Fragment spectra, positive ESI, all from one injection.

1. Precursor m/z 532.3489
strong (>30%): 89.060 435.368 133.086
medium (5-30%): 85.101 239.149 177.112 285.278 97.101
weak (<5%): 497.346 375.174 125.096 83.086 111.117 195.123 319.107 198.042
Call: Tentatively CCCCCCCCCCCCCCOCCOCCOCCOCCOCCOS(=O)(=O)O or a related isomer (C24H50O9S, [M+NH4]+). Observed at 417 s.
Peaks: m/z 85.101 C6H13+ | m/z 89.060 C4H9O2+ | m/z 97.101 C7H13+ | m/z 133.086 C6H13O3+ | m/z 177.112 C8H17O4+ | m/z 239.149 C10H23O6+ | m/z 285.278 C18H37O2+ | m/z 435.368 C24H51O6+
Ranked candidates for C24H50O9S [M+NH4]+: CCCCCCCCCCCCCCOCCOCCOCCOCCOCCOS(=O)(=O)O 0.57 | something else 0.43

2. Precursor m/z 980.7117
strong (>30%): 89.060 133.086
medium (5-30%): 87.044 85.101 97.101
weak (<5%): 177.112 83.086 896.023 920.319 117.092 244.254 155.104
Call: C48H102NO18+; most likely C48H98O18 as [M+NH4]+. No structure assigned. Observed at 422 s.
Peaks: m/z 83.086 C6H11+ | m/z 85.101 C6H13+ | m/z 87.044 C4H7O2+ | m/z 89.060 C4H9O2+ | m/z 97.101 C7H13+ | m/z 133.086 C6H13O3+ | m/z 177.112 C8H17O4+
Ranked candidates for C48H98O18 [M+NH4]+: CCCCCCCCCCOCC(C)OCC(C)OCC(C)OCC(C)OCCOCCOCCOCCOCCOCCOCCOCCOCCOCCOCCOCCOCCO (in silico) 0.12 | something else 0.88

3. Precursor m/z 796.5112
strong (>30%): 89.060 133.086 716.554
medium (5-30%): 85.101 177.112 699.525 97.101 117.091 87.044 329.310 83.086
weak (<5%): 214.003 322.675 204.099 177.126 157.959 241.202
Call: Tentatively CCCCCCCCCCCCCCOCCOCCOCCOCCOCCOCCOCCOCCOCCOCCOCCOS(=O)(=O)O or a related isomer (C36H74O15S, [M+NH4]+). Observed at 423 s.
Peaks: m/z 83.086 C6H11+ | m/z 85.101 C6H13+ | m/z 87.044 C4H7O2+ | m/z 89.060 C4H9O2+ | m/z 97.101 C7H13+ | m/z 117.091 C6H13O2+ | m/z 133.086 C6H13O3+ | m/z 177.112 C8H17O4+ | m/z 177.126 C12H17O+ | m/z 699.525 C36H75O12+
Ranked candidates for C36H74O15S [M+NH4]+: CCCCCCCCCCCCCCOCCOCCOCCOCCOCCOCCOCCOCCOCCOCCOCCOS(=O)(=O)O 0.56 | something else 0.44

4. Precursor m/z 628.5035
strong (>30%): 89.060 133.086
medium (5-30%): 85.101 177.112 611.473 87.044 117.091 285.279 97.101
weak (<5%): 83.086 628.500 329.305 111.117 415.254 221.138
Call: Fragments with one fitting formula: 133.086 C6H13O3+, 117.091 C6H13O2+, 97.101 C7H13+, 89.060 C4H9O2+, 87.044 C4H7O2+, 85.101 C6H13+. Commonly read as 133.086 (polyethylene glycol unit), 89.060 (polyethylene glycol unit), though other structures fit. No formula scored well. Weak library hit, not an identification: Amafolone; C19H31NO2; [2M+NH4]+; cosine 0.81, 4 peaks. Observed at 431 s.

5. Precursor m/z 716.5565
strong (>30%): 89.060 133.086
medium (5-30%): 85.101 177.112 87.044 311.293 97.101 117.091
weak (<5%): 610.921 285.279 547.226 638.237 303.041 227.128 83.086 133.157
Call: Fragments with one fitting formula: 133.086 C6H13O3+, 117.091 C6H13O2+, 97.101 C7H13+, 89.060 C4H9O2+, 87.044 C4H7O2+, 85.101 C6H13+. Commonly read as 133.086 (polyethylene glycol unit), 89.060 (polyethylene glycol unit), though other structures fit. No formula scored well. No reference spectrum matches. Observed at 432 s.

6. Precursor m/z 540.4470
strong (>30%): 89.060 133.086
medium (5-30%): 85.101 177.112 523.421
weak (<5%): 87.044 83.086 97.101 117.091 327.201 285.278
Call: Tentatively CCCCCCCCCCCCCCOCCOCCOCCOCCOCCOCCOCCO or a related isomer (C28H58O8, [M+NH4]+). Observed at 435 s.
Peaks: m/z 83.086 C6H11+ | m/z 85.101 C6H13+ | m/z 87.044 C4H7O2+ | m/z 523.421 C28H59O8+
Ranked candidates for C28H58O8 [M+NH4]+: CCCCCCCCCCCCCCOCCOCCOCCOCCOCCOCCOCCO 0.52 | something else 0.48

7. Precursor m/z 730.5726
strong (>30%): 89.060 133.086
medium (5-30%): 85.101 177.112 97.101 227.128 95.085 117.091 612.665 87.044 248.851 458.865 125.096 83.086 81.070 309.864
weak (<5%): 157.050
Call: Fragments with one fitting formula: 133.086 C6H13O3+, 117.091 C6H13O2+, 97.101 C7H13+, 95.085 C7H11+, 89.060 C4H9O2+, 87.044 C4H7O2+, 85.101 C6H13+, 83.086 C6H11+, 81.070 C6H9+. Commonly read as 133.086 (polyethylene glycol unit), 89.060 (polyethylene glycol unit), though other structures fit. No formula scored well. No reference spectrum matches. Observed at 450 s.

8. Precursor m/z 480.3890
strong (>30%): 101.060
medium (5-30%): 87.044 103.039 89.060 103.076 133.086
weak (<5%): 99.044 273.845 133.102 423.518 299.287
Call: C25H54NO7+; most likely C25H50O7 as [M+NH4]+. No structure assigned. This scan alone may not settle the call. Observed at 452 s.
Peaks: m/z 87.044 C4H7O2+ | m/z 99.044 C5H7O2+ | m/z 101.060 C5H9O2+ | m/z 103.039 C4H7O3+ | m/z 103.076 C5H11O2+ | m/z 133.102 C10H13+
Ranked candidates for C25H50O7 [M+NH4]+: CCCCCCCCCCCCCCCOCCOCCOCCOCCOCC(=O)O 0.07 | CCCCCCCCCCCCCCCOC(=O)COCCOCCOCCOCCO (in silico) 0.03 | CCCCCCCCCCCCCOCCOCCOCCOCCOCCC(=O)OC 0.03 | something else 0.87

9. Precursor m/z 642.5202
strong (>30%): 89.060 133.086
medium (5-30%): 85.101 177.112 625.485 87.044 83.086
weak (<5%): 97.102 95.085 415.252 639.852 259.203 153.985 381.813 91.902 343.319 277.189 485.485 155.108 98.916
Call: Fragments with one fitting formula: 133.086 C6H13O3+, 89.060 C4H9O2+, 87.044 C4H7O2+, 85.101 C6H13+, 83.086 C6H11+. Commonly read as 133.086 (polyethylene glycol unit), 89.060 (polyethylene glycol unit), though other structures fit. No formula scored well. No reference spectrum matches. Observed at 453 s.

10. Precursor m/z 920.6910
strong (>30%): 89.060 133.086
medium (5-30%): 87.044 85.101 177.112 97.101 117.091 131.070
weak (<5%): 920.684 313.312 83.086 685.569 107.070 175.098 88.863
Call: Tentatively CCCCCCCCCCCCCCCCOCCOCCOCCOCCOCCOCCOCCOCCOCCOCCOCCOCCOCCOCCOCCO or a related isomer (C46H94O16, [M+NH4]+). Observed at 461 s.
Peaks: m/z 83.086 C6H11+ | m/z 85.101 C6H13+ | m/z 87.044 C4H7O2+ | m/z 89.060 C4H9O2+ | m/z 97.101 C7H13+ | m/z 117.091 C6H13O2+ | m/z 131.070 C6H11O3+ | m/z 133.086 C6H13O3+ | m/z 177.112 C8H17O4+ | m/z 920.684 C46H98NO16+ precursor
Ranked candidates for C46H94O16 [M+NH4]+: CCCCCCCCCCCCCCCCOCCOCCOCCOCCOCCOCCOCCOCCOCCOCCOCCOCCOCCOCCOCCO 0.37 | something else 0.63

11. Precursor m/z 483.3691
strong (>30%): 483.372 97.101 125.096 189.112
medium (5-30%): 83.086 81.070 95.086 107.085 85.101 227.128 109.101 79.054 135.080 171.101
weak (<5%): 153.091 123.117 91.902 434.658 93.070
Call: Formula candidates: C28H51O6+, score 0.52. Top candidate: [M+H]+ of C28H50O6. Assuming C28H51O6+: main product ions: 227.128 C12H19O4+, 189.112 C9H17O4+, 171.101 C9H15O3+, 153.091 C9H13O2+, 135.080 C9H11O+, 125.096 C8H13O+, 123.117 C9H15+, 109.101 C8H13+, 107.085 C8H11+, 97.101 C7H13+, 95.086 C7H11+, 93.070 C7H9+, 85.101 C6H13+, 83.086 C6H11+, 81.070 C6H9+, 79.054 C6H7+. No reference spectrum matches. Observed at 462 s.

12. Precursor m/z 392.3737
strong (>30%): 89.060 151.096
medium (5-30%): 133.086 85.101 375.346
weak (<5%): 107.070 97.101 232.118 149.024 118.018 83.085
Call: [M+NH4]+ of C22H46O4; probably 2-[2-(2-hexadecoxyethoxy)ethoxy]ethanol, CCCCCCCCCCCCCCCCOCCOCCOCCO or a near isomer. Observed at 469 s.
Peaks: m/z 85.101 C6H13+ | m/z 97.101 C7H13+ | m/z 107.070 C4H11O3+ | m/z 151.096 C6H15O4+ | m/z 375.346 C22H47O4+
Ranked candidates for C22H46O4 [M+NH4]+: 2-[2-(2-hexadecoxyethoxy)ethoxy]ethanol, CCCCCCCCCCCCCCCCOCCOCCOCCO 0.71 | something else 0.29

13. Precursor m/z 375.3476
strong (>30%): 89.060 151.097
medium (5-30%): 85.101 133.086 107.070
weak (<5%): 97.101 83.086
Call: [M+H]+ of C22H46O4; probably 2-[2-(2-hexadecoxyethoxy)ethoxy]ethanol, CCCCCCCCCCCCCCCCOCCOCCOCCO or a near isomer. Likely class: Organooxygen compounds. Observed at 470 s.
Peaks: m/z 85.101 C6H13+ | m/z 107.070 C4H11O3+ | m/z 151.097 C6H15O4+
Ranked candidates for C22H46O4 [M+H]+: 2-[2-(2-hexadecoxyethoxy)ethoxy]ethanol, CCCCCCCCCCCCCCCCOCCOCCOCCO 0.71 | something else 0.29

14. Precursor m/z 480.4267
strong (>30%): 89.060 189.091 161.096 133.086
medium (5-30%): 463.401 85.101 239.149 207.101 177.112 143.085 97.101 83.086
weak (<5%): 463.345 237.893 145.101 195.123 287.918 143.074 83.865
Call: C26H58NO6+; most likely C26H54O6 as [M+NH4]+. No structure assigned. This scan alone may not settle the call. Observed at 484 s.
Peaks: m/z 83.086 C6H11+ | m/z 85.101 C6H13+ | m/z 97.101 C7H13+ | m/z 143.085 C11H11+ | m/z 161.096 C11H13O+ | m/z 239.149 C10H23O6+ | m/z 463.401 C26H55O6+
Ranked candidates for C26H54O6 [M+NH4]+: 2-[2-[2-[2-(2-hexadecoxyethoxy)ethoxy]ethoxy]ethoxy]ethanol, CCCCCCCCCCCCCCCCOCCOCCOCCOCCOCCO 0.39 | something else 0.61

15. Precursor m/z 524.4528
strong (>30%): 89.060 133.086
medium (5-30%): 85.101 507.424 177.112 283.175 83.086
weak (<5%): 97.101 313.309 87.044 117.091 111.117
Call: Tentatively CCCCCCCCCCCCCCCCOCCOCCOCCOCCOCCOCCO or a related isomer (C28H58O7, [M+NH4]+). Likely class: Organooxygen compounds. Observed at 486 s.
Peaks: m/z 83.086 C6H11+ | m/z 85.101 C6H13+ | m/z 97.101 C7H13+ | m/z 283.175 C12H27O7+ | m/z 507.424 C28H59O7+
Ranked candidates for C28H58O7 [M+NH4]+: CCCCCCCCCCCCCCCCOCCOCCOCCOCCOCCOCCO 0.57 | something else 0.43

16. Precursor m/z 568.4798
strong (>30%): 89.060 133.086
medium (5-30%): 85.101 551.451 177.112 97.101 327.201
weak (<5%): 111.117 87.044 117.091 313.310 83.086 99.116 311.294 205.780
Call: Tentatively CCCCCCCCCCCCCCCCOCCOCCOCCOCCOCCOCCOCCO or a related isomer (C30H62O8, [M+NH4]+). Observed at 489 s.
Peaks: m/z 85.101 C6H13+ | m/z 87.044 C4H7O2+ | m/z 97.101 C7H13+ | m/z 111.117 C8H15+ | m/z 117.091 C6H13O2+ | m/z 327.201 C14H31O8+ | m/z 551.451 C30H63O8+
Ranked candidates for C30H62O8 [M+NH4]+: CCCCCCCCCCCCCCCCOCCOCCOCCOCCOCCOCCOCCO 0.70 | something else 0.30

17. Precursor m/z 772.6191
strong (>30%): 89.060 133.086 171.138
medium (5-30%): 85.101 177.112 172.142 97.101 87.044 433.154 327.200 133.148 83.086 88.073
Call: Fragments with one fitting formula: 171.138 C10H19O2+, 133.086 C6H13O3+, 97.101 C7H13+, 89.060 C4H9O2+, 87.044 C4H7O2+, 85.101 C6H13+, 83.086 C6H11+. Commonly read as 133.086 (polyethylene glycol unit), 89.060 (polyethylene glycol unit), though other structures fit. No formula scored well. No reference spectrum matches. Observed at 500 s.

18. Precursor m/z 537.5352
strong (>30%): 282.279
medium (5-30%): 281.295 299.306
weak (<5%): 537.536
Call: [M+H]+ of C34H68N2O2; probably N-[2-(hexadecanoylamino)ethyl]hexadecanamide, CCCCCCCCCCCCCCCC(=O)NCCNC(=O)CCCCCCCCCCCCCCC or a near isomer. Observed at 529 s.
Peaks: m/z 281.295 C18H37N2+ | m/z 282.279 C18H36NO+ | m/z 299.306 C18H39N2O+ | m/z 537.536 C34H69N2O2+ precursor
Ranked candidates for C34H68N2O2 [M+H]+: N-[2-(hexadecanoylamino)ethyl]hexadecanamide, CCCCCCCCCCCCCCCC(=O)NCCNC(=O)CCCCCCCCCCCCCCC 0.73 | 2-hexyl-N-[2-(2-hexyldecanoylamino)ethyl]decanamide, CCCCCCCCC(CCCCCC)C(=O)NCCNC(=O)C(CCCCCC)CCCCCCCC 0.04 | something else 0.23

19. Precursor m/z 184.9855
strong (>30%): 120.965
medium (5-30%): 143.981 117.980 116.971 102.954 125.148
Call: Likely inorganic or metal-containing ion. Observed at 560 s.

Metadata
Species named by the depositors: Homo sapiens
Mass spectrometer: Q Exactive
Sample: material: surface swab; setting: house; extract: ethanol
Dataset: Homechem LCMS data
